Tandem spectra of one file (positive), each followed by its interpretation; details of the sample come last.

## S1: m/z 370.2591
67.0549(243) [C5H7+]
69.0706(226) [C5H9+]
76.0400(139) [C2H6NO2+]
81.0705(332) [C6H9+]
93.0703(289) [C7H9+]
95.0860(291) [C7H11+]
106.0503(348) [C3H8NO3+]
109.1015(227) [C8H13+]
121.1017(128) [C9H13+]
285.1450(435)
303.1544(348)
352.2491(999) [C20H34NO4+]
353.2526(231)
370.2600(531) [C20H36NO5+ (precursor)]
Annotation?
Ion C20H36NO5+, likely [M+H]+ of C20H35NO5; structure open. Retention time: 17.0 min.

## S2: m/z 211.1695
67.0551(581) [C5H7+]
69.0707(534) [C5H9+]
81.0342(708) [C5H5O+]
81.0707(703) [C6H9+]
83.0498(461) [C5H7O+]
83.0862(572) [C6H11+]
91.0548(856) [C7H7+]
95.0862(999) [C7H11+]
98.0607(551)
109.1016(521) [C8H13+]
133.1013(480) [C10H13+]
175.1484(553) [C13H19+]
193.1221(506)
194.0812(617)
Best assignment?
A weak lead: FA 13:1;O, C13H24O3, [M+H-H2O]+. Retention time: 17.7 min.

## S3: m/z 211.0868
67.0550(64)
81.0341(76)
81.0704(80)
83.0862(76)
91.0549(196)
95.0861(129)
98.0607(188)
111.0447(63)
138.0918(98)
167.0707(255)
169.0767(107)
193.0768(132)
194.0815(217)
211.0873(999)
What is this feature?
Tentative composition C13H11N2O+. Retention time: 16.9 min.

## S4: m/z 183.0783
72.9376(89)
81.0704(65) [C6H9+]
90.9482(54)
95.0861(72)
98.9848(999) [H4O4P+]
113.9641(130)
116.9952(57)
123.0808(116)
127.0160(281) [C2H8O4P+]
131.9749(125)
155.0474(90) [C4H12O4P+]
159.9693(73)
165.1022(48)
166.0863(95)
Identity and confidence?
Tentatively Triethyl phosphate, CCOP(=O)(OCC)OCC or a related isomer (C6H15O4P, [M+H]+). Retention time: 17.2 min.
Ranked candidates for C6H15O4P [M+H]+: Triethyl phosphate, CCOP(=O)(OCC)OCC (0.17) | something else (0.83)

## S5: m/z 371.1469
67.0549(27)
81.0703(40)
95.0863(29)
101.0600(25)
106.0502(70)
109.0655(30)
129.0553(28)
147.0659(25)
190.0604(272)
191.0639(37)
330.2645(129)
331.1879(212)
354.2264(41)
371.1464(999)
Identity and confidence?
Tentative composition C19H24NaO6+. Retention time: 17.8 min.

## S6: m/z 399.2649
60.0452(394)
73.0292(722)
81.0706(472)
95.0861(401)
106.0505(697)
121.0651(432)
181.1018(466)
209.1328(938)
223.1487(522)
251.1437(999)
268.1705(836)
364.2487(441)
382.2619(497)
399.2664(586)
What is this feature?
Candidate ion formulas, none certain: C24H35N2O3+ 0.37. By mass alone: 121.0651 C8H9O+, 106.0505 C3H8NO3+, 95.0861 C7H11+, 81.0706 C6H9+. Retention time: 17.3 min.

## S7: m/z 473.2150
123.0421(7) [C5H8NaO2+]
129.0313(12) [C7H6NaO+]
157.0473(6) [C5H10NaO4+]
185.0430(23) [C6H10NaO5+]
203.0524(6)
204.1124(8)
311.1629(76) [C18H24NaO3+]
311.2184(43)
312.1678(6)
334.8737(7)
399.8881(7)
412.9702(7)
430.2171(8)
473.2150(999) [C24H34NaO8+ (precursor)]
What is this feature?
Ion C24H34NaO8+, likely [M+Na]+ of C24H34O8; structure open. Retention time: 17.3 min.

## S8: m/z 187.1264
69.0341(88)
81.0342(293)
83.0862(267) [C6H11+]
85.0288(60)
88.0222(999) [C3H6NS+]
128.0710(155)
129.0697(58)
131.0857(72)
142.0864(60)
146.0815(61)
147.0443(66)
160.0760(83)
170.0813(199)
187.1267(414) [C9H19N2S+ (precursor)]
Identity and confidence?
Tentatively 3-cyclohexyl-1,1-dimethylthiourea, CN(C)C(=S)NC1CCCCC1 or a related isomer (C9H18N2S, [M+H]+). Retention time: 17.1 min.
Ranked candidates for C9H18N2S [M+H]+: 3-cyclohexyl-1,1-dimethylthiourea, CN(C)C(=S)NC1CCCCC1 (0.35) | something else (0.65)

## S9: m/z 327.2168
67.0548(245) [C5H7+]
69.0705(296) [C5H9+]
81.0706(383) [C6H9+]
89.0604(306)
93.0703(220) [C7H9+]
95.0860(289) [C7H11+]
98.9849(999)
105.0701(269) [C8H9+]
107.0859(302) [C8H11+]
120.0657(318)
125.0965(345) [C8H13O+]
291.1967(591) [C18H27O3+]
292.1973(230)
309.2056(573)
Identity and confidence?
Ion C18H31O5+, likely [M+H]+ of C18H30O5; structure open. Retention time: 17.3 min.

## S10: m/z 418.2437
71.0860(109) [C5H11+]
74.0608(82)
85.1019(224) [C6H13+]
89.0603(728) [C4H9O2+]
95.0859(90) [C7H11+]
102.0557(81)
120.0659(239)
133.0864(751) [C6H13O3+]
137.0587(75)
149.0234(384) [C8H5O3+]
181.0495(87) [C9H9O4+]
250.1756(71)
401.2193(999) [C20H33O8+]
402.2218(391)
Which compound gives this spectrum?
Tentative composition C20H36NO8+. Retention time: 17.0 min.

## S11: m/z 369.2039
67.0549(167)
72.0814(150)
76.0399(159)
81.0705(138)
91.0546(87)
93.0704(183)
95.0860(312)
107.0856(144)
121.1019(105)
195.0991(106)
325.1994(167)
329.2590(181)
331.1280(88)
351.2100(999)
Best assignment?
By mass alone: 121.1019 C9H13+, 107.0856 C8H11+, 95.0860 C7H11+, 93.0704 C7H9+, 91.0546 C7H7+, 81.0705 C6H9+, 76.0399 C2H6NO2+, 72.0814 C4H10N+, 67.0549 C5H7+. Retention time: 17.6 min.

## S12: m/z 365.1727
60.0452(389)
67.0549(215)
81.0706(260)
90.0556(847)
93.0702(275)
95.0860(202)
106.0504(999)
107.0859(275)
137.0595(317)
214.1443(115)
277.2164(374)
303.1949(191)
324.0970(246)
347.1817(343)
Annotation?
Tentative composition C18H30KO5+. Another ion of the same compound would help confirm this. Retention time: 17.3 min.

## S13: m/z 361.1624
67.0549(57) [C5H7+]
69.0343(999) [C4H5O+]
79.0548(62) [C6H7+]
81.0704(68) [C6H9+]
87.0445(41) [C4H7O2+]
90.0553(45)
93.0704(42) [C7H9+]
107.0500(124) [C7H7O+]
107.0858(55) [C8H11+]
137.0606(50) [C8H9O2+]
155.0705(225) [C8H11O3+]
291.1973(49)
345.1546(44)
361.1624(950) [C18H26NaO6+ (precursor)]
Which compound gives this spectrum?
Tentatively Trimethylolpropane trimethacrylate, C=C(C)C(=O)OCC(CC)(COC(=O)C(=C)C)COC(=O)C(=C)C (C18H26O6, [M+Na]+). Retention time: 17.4 min.

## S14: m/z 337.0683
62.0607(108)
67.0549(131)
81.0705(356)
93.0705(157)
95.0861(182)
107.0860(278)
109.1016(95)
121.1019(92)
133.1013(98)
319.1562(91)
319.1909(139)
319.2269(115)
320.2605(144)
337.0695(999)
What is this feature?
Tentative composition C17H14NaO6+. Retention time: 16.8 min.

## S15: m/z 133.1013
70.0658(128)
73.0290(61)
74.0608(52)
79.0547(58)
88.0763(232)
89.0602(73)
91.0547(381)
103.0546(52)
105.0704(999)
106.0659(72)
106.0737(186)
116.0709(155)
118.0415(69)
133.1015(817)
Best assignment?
Losses from the precursor: C2H4 to 105.0704, C3H6 to 91.0547. By mass alone: 105.0704 C8H9+, 103.0546 C8H7+, 91.0547 C7H7+, 79.0547 C6H7+. Often a marker: 91.0547 (benzyl or tropylium); isomers are possible. Retention time: 17.1 min.

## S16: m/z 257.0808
99.0810(64)
141.0707(66) [C11H9+]
142.1232(111)
155.0498(73) [C11H7O+]
169.0652(156) [C12H9O+]
183.0807(116) [C13H11O+]
197.0601(307) [C13H9O2+]
207.0443(185)
211.0754(196) [C14H11O2+]
212.2016(72)
225.0550(362) [C14H9O3+]
229.0859(202) [C14H13O3+]
239.0706(84) [C15H11O3+]
257.0810(999) [C15H13O4+ (precursor)]
Identity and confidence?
Ion C15H13O4+, likely [M+H]+ of C15H12O4; structure open. Retention time: 17.0 min.

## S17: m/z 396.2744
60.0452(294) [C2H6NO+]
70.0659(258) [C4H8N+]
74.0608(774) [C3H8NO+]
81.0708(369) [C6H9+]
93.0704(255) [C7H9+]
95.0863(268) [C7H11+]
102.0555(599) [C4H8NO2+]
106.0503(454) [C3H8NO3+]
112.0760(417) [C6H10NO+]
120.0659(999) [C4H10NO3+]
291.1951(390)
378.2267(300)
378.2684(563)
396.2764(652) [C22H38NO5+ (precursor)]
What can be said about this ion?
Ion C22H38NO5+, likely [M+H]+ of C22H37NO5; structure open. Likely class: Carboxylic acids and derivatives. Retention time: 17.6 min.

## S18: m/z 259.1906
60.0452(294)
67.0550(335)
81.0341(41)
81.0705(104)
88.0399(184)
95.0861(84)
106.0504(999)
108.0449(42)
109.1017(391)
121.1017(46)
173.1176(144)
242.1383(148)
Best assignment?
Ion formula C14H27O4+; adduct and structure open. Another ion of the same compound would help confirm this. Some main peaks are unassigned, so the spectrum may be mixed. Retention time: 16.8 min.

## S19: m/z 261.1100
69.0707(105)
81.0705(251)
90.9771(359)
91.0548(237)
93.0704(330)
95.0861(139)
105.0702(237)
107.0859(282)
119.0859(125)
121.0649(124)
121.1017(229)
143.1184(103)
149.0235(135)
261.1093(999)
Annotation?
By mass alone: 143.1184 C7H15N2O+, 121.1017 C9H13+, 121.0649 C8H9O+, 119.0859 C9H11+, 107.0859 C8H11+, 105.0702 C8H9+, 95.0861 C7H11+, 93.0704 C7H9+, 91.0548 C7H7+, 81.0705 C6H9+. Often a marker: 91.0548 (benzyl or tropylium); isomers are possible. Retention time: 17.1 min.

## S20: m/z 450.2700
69.0341(212) [C4H5O+]
83.0862(226) [C6H11+]
97.1019(437) [C7H13+]
125.0965(618) [C8H13O+]
167.0703(186) [C9H11O3+]
189.1125(539) [C9H17O4+]
227.1282(721) [C12H19O4+]
245.1391(999) [C12H21O5+]
246.1423(151)
346.2734(168)
351.2114(380)
397.2230(208) [C21H33O7+]
415.2329(769)
416.2364(191)
Best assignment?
Tentative composition C21H40NO9+. Retention time: 17.0 min.

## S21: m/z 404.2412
137.0605(43) [C8H9O2+]
181.0854(33)
297.1845(35) [C18H26NaO2+]
315.1915(36)
333.2044(46) [C18H30NaO4+]
386.2312(397) [C21H33NNaO4+]
387.2354(69)
399.1162(36)
404.2416(999) [C21H35NNaO5+ (precursor)]
What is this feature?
Ion C21H35NNaO5+, likely [M+Na]+ of C21H35NO5; structure open. Retention time: 17.0 min.

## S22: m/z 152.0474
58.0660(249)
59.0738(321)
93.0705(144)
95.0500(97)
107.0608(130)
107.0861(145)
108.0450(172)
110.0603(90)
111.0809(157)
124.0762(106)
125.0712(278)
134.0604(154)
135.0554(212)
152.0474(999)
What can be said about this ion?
By mass alone: 108.0450 C6H6NO+, 95.0500 C6H7O+. Retention time: 17.4 min.

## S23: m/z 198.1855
72.0451(61) [C3H6NO+]
74.0972(999) [C4H12N+]
83.0862(97) [C6H11+]
100.0763(346) [C5H10NO+]
158.1543(71) [C9H20NO+]
163.0866(42)
181.0978(46)
198.1856(943) [C12H24NO+ (precursor)]
Best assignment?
Ion C12H24NO+, likely [M+H]+ of C12H23NO; structure open. Retention time: 16.9 min.

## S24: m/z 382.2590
60.0453(495) [C2H6NO+]
67.0549(295) [C5H7+]
79.0549(192) [C6H7+]
81.0708(347) [C6H9+]
88.0399(189) [C3H6NO2+]
90.0554(306) [C3H8NO2+]
93.0704(247) [C7H9+]
106.0505(999) [C3H8NO3+]
107.0862(183) [C8H11+]
109.1016(175) [C8H13+]
277.2163(257)
364.2491(540) [C21H34NO4+]
365.2500(172)
382.2608(766) [C21H36NO5+ (precursor)]
Annotation?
Ion C21H36NO5+, likely [M+H]+ of C21H35NO5; structure open. Likely class: Carboxylic acids and derivatives. Retention time: 17.4 min.

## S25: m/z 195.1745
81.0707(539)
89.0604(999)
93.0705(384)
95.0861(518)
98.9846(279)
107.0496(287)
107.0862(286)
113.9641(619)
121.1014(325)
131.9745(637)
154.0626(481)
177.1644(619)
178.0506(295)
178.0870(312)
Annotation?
Tentative composition C13H23O+. Some main peaks are unassigned, so the spectrum may be mixed. Retention time: 17.2 min.

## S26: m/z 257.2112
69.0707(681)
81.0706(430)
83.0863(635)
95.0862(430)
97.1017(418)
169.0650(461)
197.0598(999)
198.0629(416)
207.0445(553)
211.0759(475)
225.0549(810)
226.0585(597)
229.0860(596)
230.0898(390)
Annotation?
Ion formula C15H29O3+; adduct and structure open. Another ion of the same compound would help confirm this. Retention time: 17.1 min.

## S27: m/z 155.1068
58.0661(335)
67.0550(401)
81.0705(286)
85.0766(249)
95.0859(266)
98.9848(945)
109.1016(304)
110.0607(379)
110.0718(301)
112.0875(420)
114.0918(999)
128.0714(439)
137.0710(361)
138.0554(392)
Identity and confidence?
Losses from the precursor: CH2O2 to 109.1016, C2H4O2 to 95.0859. By mass alone: 114.0918 C6H12NO+, 112.0875 C5H10N3+, 110.0718 C5H8N3+, 110.0607 C6H8NO+, 109.1016 C8H13+, 95.0859 C7H11+, 85.0766 C4H9N2+, 81.0705 C6H9+. Often a marker: 110.0718 (histidine immonium); isomers are possible. Retention time: 16.7 min.

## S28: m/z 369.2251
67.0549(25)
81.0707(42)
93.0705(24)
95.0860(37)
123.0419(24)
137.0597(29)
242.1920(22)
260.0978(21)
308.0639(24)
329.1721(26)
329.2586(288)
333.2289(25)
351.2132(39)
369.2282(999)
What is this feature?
By mass alone: 95.0860 C7H11+, 93.0705 C7H9+, 81.0707 C6H9+, 67.0549 C5H7+. Retention time: 17.4 min.

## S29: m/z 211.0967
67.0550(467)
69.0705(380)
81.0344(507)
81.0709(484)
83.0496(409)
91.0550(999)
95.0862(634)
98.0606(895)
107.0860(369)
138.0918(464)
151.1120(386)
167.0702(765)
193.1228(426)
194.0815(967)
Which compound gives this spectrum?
By mass alone: 151.1120 C10H15O+, 138.0918 C8H12NO+, 107.0860 C8H11+, 95.0862 C7H11+, 91.0550 C7H7+, 83.0496 C5H7O+, 69.0705 C5H9+, 67.0550 C5H7+. Often a marker: 91.0550 (benzyl or tropylium); isomers are possible. Retention time: 16.7 min.

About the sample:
Sample origin: Cyrtopodium glutiniferum
Mass spectrometer: Q Exactive Plus
Study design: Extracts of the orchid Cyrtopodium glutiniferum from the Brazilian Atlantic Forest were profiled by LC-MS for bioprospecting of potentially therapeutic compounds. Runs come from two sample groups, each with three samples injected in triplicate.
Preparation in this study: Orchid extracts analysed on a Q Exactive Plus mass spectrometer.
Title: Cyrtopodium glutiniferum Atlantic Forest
